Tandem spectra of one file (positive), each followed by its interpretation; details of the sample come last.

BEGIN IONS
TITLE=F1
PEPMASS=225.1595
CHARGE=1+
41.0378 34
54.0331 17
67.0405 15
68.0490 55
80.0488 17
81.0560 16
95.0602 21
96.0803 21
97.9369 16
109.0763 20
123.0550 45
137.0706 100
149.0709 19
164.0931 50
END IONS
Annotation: C12H21N2O2+; most likely C12H20N2O2 as [M+H]+. No structure assigned. Observed at 11.7 min.
Ranked candidates for C12H20N2O2 [M+H]+: Aspergillic acid, CCC(C)c1cnc(CC(C)C)c(=O)n1O, p=0.50; 3,6-di(butan-2-yl)-1-hydroxypyrazin-2-one, CCC(C)c1ncc(C(C)CC)n(O)c1=O, p=0.09; not listed, p=0.41

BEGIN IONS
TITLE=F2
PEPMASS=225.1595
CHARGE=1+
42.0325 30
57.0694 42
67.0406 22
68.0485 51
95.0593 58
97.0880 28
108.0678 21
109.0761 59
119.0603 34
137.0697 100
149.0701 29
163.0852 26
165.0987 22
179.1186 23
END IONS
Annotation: C12H21N2O2+; most likely C12H20N2O2 as [M+H]+. No structure assigned. Observed at 11.7 min.
Ranked candidates for C12H20N2O2 [M+H]+: Aspergillic acid, CCC(C)c1cnc(CC(C)C)c(=O)n1O, p=0.50; 3,6-di(butan-2-yl)-1-hydroxypyrazin-2-one, CCC(C)c1ncc(C(C)CC)n(O)c1=O, p=0.09; not listed, p=0.41

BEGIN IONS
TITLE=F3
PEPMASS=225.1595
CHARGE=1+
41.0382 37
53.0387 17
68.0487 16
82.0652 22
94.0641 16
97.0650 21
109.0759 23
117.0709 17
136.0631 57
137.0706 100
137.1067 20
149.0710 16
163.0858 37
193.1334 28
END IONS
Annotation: C12H21N2O2+; most likely C12H20N2O2 as [M+H]+. No structure assigned. Observed at 11.7 min.
Ranked candidates for C12H20N2O2 [M+H]+: Aspergillic acid, CCC(C)c1cnc(CC(C)C)c(=O)n1O, p=0.50; 3,6-di(butan-2-yl)-1-hydroxypyrazin-2-one, CCC(C)c1ncc(C(C)CC)n(O)c1=O, p=0.09; not listed, p=0.41

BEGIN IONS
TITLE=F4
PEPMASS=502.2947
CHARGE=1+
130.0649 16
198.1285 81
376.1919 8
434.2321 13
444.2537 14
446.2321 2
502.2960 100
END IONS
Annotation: C32H40NO4+; most likely C32H39NO4 as [M+H]+. No structure assigned. Observed at 11.7 min.

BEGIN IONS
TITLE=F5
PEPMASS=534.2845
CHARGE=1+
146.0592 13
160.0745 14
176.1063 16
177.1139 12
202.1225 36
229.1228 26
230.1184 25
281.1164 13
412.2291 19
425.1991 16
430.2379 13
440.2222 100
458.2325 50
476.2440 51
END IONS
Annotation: C32H40NO6+; most likely C32H39NO6 as [M+H]+. No structure assigned. Observed at 11.8 min.
Ranked candidates for C32H39NO6 [M+H]+: C=CC(C)(C)c1ccc2c(c1)NC(=O)C1(C)C(CCC3(O)C4=CC(=O)C5OC4(CCC31C)OC5(C)C)CC2=O (in silico), p=0.11; C=CC(C)(C)c1ccc2c(c1)NC(=O)C1(C)C(CCC3(O)C4=CC(=O)C(C(C)(C)O)OC4=CCC31C)CC2=O (in silico), p=0.03; not listed, p=0.86

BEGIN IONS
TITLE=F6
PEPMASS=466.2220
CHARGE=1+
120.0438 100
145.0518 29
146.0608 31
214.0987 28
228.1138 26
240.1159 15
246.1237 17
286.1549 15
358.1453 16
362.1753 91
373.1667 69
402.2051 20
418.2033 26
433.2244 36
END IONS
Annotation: C27H32NO6+; most likely C27H31NO6 as [M+H]+. No structure assigned. Observed at 11.8 min.

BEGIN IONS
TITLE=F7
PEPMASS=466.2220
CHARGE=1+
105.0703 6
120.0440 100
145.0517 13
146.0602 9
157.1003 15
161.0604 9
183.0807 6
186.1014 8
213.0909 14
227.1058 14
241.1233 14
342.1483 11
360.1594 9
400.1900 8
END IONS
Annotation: Ion formula probably C27H32NO6+. Observed at 11.8 min.

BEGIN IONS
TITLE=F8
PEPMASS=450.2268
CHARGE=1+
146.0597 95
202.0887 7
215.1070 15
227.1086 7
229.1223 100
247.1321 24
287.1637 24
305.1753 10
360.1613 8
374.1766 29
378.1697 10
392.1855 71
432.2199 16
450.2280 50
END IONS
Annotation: C27H32NO5+; most likely C27H31NO5 as [M+H]+. No structure assigned. Observed at 11.8 min.

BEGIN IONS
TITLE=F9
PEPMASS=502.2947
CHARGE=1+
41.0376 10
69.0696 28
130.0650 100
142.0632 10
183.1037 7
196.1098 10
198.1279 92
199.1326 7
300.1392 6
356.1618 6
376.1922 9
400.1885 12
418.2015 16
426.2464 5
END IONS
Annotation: [M+H]+ of C32H39NO4; a weak lead is C=CC(C)(C)c1cccc2[nH]c3c(c12)CC1CCC2(O)C4=CC(=O)C5OC4(CCC2(C)C31C)OC5(C)C or something close to it. Observed at 11.8 min.
Ranked candidates for C32H39NO4 [M+H]+: C=CC(C)(C)c1cccc2[nH]c3c(c12)CC1CCC2(O)C4=CC(=O)C5OC4(CCC2(C)C31C)OC5(C)C, p=0.35; beta-Aflatrem, C=CC(C)(C)c1ccc2[nH]c3c(c2c1)CC1CCC2(O)C4=CC(=O)C5OC4(CCC2(C)C31C)OC5(C)C, p=0.06; Paspalitrem A, CC(C)=CCc1ccc2[nH]c3c(c2c1)CC1CCC2(O)C4=CC(=O)C5OC4(CCC2(C)C31C)OC5(C)C, p=0.04; not listed, p=0.55

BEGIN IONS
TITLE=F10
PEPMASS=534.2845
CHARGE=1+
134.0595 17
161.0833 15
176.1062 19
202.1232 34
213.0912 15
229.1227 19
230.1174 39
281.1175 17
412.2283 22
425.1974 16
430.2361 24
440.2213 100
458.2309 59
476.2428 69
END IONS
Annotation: C32H40NO6+; most likely C32H39NO6 as [M+H]+. No structure assigned. Observed at 11.8 min.
Ranked candidates for C32H39NO6 [M+H]+: C=CC(C)(C)c1ccc2c(c1)NC(=O)C1(C)C(CCC3(O)C4=CC(=O)C5OC4(CCC31C)OC5(C)C)CC2=O (in silico), p=0.11; C=CC(C)(C)c1ccc2c(c1)NC(=O)C1(C)C(CCC3(O)C4=CC(=O)C(C(C)(C)O)OC4=CCC31C)CC2=O (in silico), p=0.03; not listed, p=0.86

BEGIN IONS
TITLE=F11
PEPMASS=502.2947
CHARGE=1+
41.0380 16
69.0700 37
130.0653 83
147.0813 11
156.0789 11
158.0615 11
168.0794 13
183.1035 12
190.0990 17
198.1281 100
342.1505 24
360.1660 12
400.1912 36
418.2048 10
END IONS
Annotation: [M+H]+ of C32H39NO4; a weak lead is C=CC(C)(C)c1cccc2[nH]c3c(c12)CC1CCC2(O)C4=CC(=O)C5OC4(CCC2(C)C31C)OC5(C)C or something close to it. Observed at 11.8 min.
Ranked candidates for C32H39NO4 [M+H]+: C=CC(C)(C)c1cccc2[nH]c3c(c12)CC1CCC2(O)C4=CC(=O)C5OC4(CCC2(C)C31C)OC5(C)C, p=0.34; beta-Aflatrem, C=CC(C)(C)c1ccc2[nH]c3c(c2c1)CC1CCC2(O)C4=CC(=O)C5OC4(CCC2(C)C31C)OC5(C)C, p=0.06; Paspalitrem A, CC(C)=CCc1ccc2[nH]c3c(c2c1)CC1CCC2(O)C4=CC(=O)C5OC4(CCC2(C)C31C)OC5(C)C, p=0.04; not listed, p=0.56

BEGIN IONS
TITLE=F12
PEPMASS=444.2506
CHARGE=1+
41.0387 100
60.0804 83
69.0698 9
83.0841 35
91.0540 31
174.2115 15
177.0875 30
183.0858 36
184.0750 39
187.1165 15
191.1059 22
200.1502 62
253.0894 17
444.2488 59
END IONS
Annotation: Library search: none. No confident formula. Low-mass fragments fit 91.0540 C7H7+, 60.0804 C3H10N+, 41.0387 C3H5+. Often a marker: 91.0540 (benzyl or tropylium); isomers are possible. Observed at 11.8 min.

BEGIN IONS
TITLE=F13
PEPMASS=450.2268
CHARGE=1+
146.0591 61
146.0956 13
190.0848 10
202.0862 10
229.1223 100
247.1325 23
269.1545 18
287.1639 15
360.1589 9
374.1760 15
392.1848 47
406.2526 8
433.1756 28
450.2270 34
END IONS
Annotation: C27H32NO5+; most likely C27H31NO5 as [M+H]+. No structure assigned. Observed at 11.8 min.

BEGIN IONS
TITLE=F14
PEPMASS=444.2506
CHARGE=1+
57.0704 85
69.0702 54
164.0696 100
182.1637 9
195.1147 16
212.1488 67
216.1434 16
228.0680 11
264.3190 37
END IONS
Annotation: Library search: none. No confident formula. Low-mass fragments fit 69.0702 C5H9+, 57.0704 C4H9+. Observed at 11.9 min.

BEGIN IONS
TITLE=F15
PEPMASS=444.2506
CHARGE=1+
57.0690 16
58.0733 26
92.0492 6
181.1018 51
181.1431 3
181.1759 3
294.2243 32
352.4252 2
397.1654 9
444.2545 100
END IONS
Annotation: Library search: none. No confident formula. Low-mass fragments fit 92.0492 C6H6N+, 57.0690 C4H9+. Observed at 11.9 min.

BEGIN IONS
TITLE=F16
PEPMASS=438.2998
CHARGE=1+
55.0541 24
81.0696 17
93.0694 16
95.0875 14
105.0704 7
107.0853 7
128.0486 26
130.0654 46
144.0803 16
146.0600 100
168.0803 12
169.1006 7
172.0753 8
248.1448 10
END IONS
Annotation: Ion formula probably C28H40NO3+. Observed at 11.9 min.

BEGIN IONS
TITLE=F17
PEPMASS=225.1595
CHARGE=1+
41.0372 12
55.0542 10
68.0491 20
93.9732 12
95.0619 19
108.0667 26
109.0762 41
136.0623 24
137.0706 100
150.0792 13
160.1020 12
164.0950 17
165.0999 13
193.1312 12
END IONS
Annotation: [M+H]+ of C12H20N2O2; best candidate, uncertain: Aspergillic acid, CCC(C)c1cnc(CC(C)C)c(=O)n1O. A better scan would help confirm this. Observed at 11.9 min.
Ranked candidates for C12H20N2O2 [M+H]+: Aspergillic acid, CCC(C)c1cnc(CC(C)C)c(=O)n1O, p=0.61; Neoaspergillic acid, CC(C)Cc1ncc(CC(C)C)[n+]([O-])c1O, p=0.10; not listed, p=0.29

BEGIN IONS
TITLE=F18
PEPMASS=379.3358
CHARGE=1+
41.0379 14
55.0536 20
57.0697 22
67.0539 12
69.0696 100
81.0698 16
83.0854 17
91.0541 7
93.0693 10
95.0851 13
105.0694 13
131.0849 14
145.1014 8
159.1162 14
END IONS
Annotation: Composition C28H43+; not identified further. A better scan would help confirm this. Observed at 12.0 min.
Ranked candidates: Ergosterol, CC(C)C(C)C=CC(C)C1CCC2C3=CC=C4CC(O)CCC4(C)C3CCC21C as [M+H-H2O]+, p=0.23; CC(C)C(C)C=CC(C)C1CCC2C3C(O)C=C4CC(O)CCC4(C)C3CCC12C as [M+H-2H2O]+, p=0.07; CC1=C(C=CC2=CCCC3(C)C2CCC3C(C)C=CC(C)C(C)C)CC(O)CC1 as [M+H-H2O]+, p=0.04; ergosta-7,22-diene-3beta,6beta-diol, CC(C)C(C)C=CC(C)C1CCC2C3=CC(O)C4CC(O)CCC4(C)C3CCC21C as [M+H-2H2O]+, p=0.03; not listed, p=0.63

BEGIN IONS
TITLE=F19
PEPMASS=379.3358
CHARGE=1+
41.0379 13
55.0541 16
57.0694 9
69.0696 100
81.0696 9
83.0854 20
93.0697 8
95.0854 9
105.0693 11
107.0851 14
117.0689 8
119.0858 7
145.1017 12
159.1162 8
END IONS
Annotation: Composition C28H43+; not identified further. A better scan would help confirm this. Observed at 12.0 min.
Ranked candidates: Ergosterol, CC(C)C(C)C=CC(C)C1CCC2C3=CC=C4CC(O)CCC4(C)C3CCC21C as [M+H-H2O]+, p=0.23; CC(C)C(C)C=CC(C)C1CCC2C3C(O)C=C4CC(O)CCC4(C)C3CCC12C as [M+H-2H2O]+, p=0.07; CC1=C(C=CC2=CCCC3(C)C2CCC3C(C)C=CC(C)C(C)C)CC(O)CC1 as [M+H-H2O]+, p=0.04; ergosta-7,22-diene-3beta,6beta-diol, CC(C)C(C)C=CC(C)C1CCC2C3=CC(O)C4CC(O)CCC4(C)C3CCC21C as [M+H-2H2O]+, p=0.03; not listed, p=0.63

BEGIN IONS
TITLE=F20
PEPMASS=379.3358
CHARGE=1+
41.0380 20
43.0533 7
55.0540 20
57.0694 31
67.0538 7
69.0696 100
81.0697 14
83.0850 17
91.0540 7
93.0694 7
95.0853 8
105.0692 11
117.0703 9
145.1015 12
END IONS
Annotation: Composition C28H43+; not identified further. Class: Steroids and steroid derivatives. A better scan would help confirm this. Observed at 12.0 min.
Ranked candidates: Ergosterol, CC(C)C(C)C=CC(C)C1CCC2C3=CC=C4CC(O)CCC4(C)C3CCC21C as [M+H-H2O]+, p=0.23; CC(C)C(C)C=CC(C)C1CCC2C3C(O)C=C4CC(O)CCC4(C)C3CCC12C as [M+H-2H2O]+, p=0.07; CC1=C(C=CC2=CCCC3(C)C2CCC3C(C)C=CC(C)C(C)C)CC(O)CC1 as [M+H-H2O]+, p=0.04; ergosta-7,22-diene-3beta,6beta-diol, CC(C)C(C)C=CC(C)C1CCC2C3=CC(O)C4CC(O)CCC4(C)C3CCC21C as [M+H-2H2O]+, p=0.03; not listed, p=0.63

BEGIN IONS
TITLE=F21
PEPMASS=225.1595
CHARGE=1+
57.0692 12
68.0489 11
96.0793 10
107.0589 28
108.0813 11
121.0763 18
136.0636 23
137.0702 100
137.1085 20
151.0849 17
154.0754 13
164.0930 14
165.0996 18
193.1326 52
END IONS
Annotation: C12H21N2O2+; most likely C12H20N2O2 as [M+H]+. No structure assigned. Observed at 12.0 min.
Ranked candidates for C12H20N2O2 [M+H]+: Aspergillic acid, CCC(C)c1cnc(CC(C)C)c(=O)n1O, p=0.50; 3,6-di(butan-2-yl)-1-hydroxypyrazin-2-one, CCC(C)c1ncc(C(C)CC)n(O)c1=O, p=0.09; not listed, p=0.41

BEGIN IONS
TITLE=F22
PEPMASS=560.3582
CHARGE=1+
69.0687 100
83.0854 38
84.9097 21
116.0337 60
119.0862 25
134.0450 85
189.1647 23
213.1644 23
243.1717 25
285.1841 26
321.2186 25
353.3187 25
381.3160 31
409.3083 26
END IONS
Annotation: C32H50NO7+; most likely C32H49NO7 as [M+H]+. No structure assigned. A better scan would help confirm this. Observed at 12.0 min.

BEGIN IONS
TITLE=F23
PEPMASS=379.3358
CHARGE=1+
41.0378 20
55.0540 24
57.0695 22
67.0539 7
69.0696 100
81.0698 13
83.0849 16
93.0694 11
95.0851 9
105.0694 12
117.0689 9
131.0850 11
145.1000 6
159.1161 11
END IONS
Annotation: Composition C28H43+; not identified further. Class: Steroids and steroid derivatives. A better scan would help confirm this. Observed at 12.0 min.
Ranked candidates: Ergosterol, CC(C)C(C)C=CC(C)C1CCC2C3=CC=C4CC(O)CCC4(C)C3CCC21C as [M+H-H2O]+, p=0.23; CC(C)C(C)C=CC(C)C1CCC2C3C(O)C=C4CC(O)CCC4(C)C3CCC12C as [M+H-2H2O]+, p=0.07; CC1=C(C=CC2=CCCC3(C)C2CCC3C(C)C=CC(C)C(C)C)CC(O)CC1 as [M+H-H2O]+, p=0.04; ergosta-7,22-diene-3beta,6beta-diol, CC(C)C(C)C=CC(C)C1CCC2C3=CC(O)C4CC(O)CCC4(C)C3CCC21C as [M+H-2H2O]+, p=0.03; not listed, p=0.63

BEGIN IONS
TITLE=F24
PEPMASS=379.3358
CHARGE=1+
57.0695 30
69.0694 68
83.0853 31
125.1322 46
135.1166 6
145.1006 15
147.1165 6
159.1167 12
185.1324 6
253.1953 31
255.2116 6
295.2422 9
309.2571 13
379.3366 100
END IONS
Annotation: [M+H-H2O]+ of C28H44O; best candidate, uncertain: Ergosterol, CC(C)C(C)C=CC(C)C1CCC2C3=CC=C4CC(O)CCC4(C)C3CCC21C. Observed at 12.1 min.
Ranked candidates for C28H44O [M+H-H2O]+: Ergosterol, CC(C)C(C)C=CC(C)C1CCC2C3=CC=C4CC(O)CCC4(C)C3CCC21C, p=0.57; not listed, p=0.43

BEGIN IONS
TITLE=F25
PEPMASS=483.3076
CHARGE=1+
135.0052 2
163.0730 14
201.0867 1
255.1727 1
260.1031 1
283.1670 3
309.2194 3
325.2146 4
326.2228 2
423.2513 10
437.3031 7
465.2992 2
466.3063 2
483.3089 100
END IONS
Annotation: C28H44NaO5+; most likely C28H44O5 as [M+Na]+. No structure assigned. Observed at 12.1 min.

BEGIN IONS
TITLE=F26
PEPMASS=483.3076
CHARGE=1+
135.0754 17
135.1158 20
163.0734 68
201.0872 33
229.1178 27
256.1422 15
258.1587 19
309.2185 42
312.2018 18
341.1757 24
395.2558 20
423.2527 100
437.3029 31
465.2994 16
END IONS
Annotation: C28H44NaO5+; most likely C28H44O5 as [M+Na]+. No structure assigned. A better scan would help confirm this. Observed at 12.1 min.

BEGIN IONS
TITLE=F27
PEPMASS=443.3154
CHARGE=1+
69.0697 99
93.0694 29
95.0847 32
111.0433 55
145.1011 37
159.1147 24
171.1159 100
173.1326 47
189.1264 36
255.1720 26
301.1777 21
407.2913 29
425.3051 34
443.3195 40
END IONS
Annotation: C28H43O4+; most likely C28H42O4 as [M+H]+. No structure assigned. Observed at 12.1 min.
Ranked candidates for C28H42O4 [M+H]+: CC(C)C(C)C=CC(C)C1CC(=O)C2=C3C(O)C4OC45CC(O)CCC5(C)C3CCC21C, p=0.21; not listed, p=0.79

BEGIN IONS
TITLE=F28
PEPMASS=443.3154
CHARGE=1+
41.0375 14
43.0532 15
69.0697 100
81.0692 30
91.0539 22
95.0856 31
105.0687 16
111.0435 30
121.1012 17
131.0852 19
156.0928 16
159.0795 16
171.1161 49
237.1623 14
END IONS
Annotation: C28H43O4+; most likely C28H42O4 as [M+H]+. No structure assigned. Observed at 12.1 min.

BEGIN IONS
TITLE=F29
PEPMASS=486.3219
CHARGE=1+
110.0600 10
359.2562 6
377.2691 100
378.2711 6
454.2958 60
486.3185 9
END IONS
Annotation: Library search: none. No confident formula. Neutral losses: CH4O to 454.2958. Low-mass fragments fit 110.0600 C6H8NO+. Observed at 12.1 min.

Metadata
Organism: Aspergillus section Flavi
Instrument: Agilent Quadrupole Time-of-Flight LC/MS
Preparation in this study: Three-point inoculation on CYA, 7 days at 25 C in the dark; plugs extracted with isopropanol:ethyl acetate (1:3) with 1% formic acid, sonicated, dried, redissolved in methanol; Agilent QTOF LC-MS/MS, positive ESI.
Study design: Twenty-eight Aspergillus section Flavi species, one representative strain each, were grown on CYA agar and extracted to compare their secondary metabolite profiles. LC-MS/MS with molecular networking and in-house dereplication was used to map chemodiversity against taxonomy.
Run details: medium: Czapek yeast agar (CYA); extract: isopropanol:ethyl acetate (1:3) with 1% formic acid; material: agar culture plugs; time: 7 days
Dataset: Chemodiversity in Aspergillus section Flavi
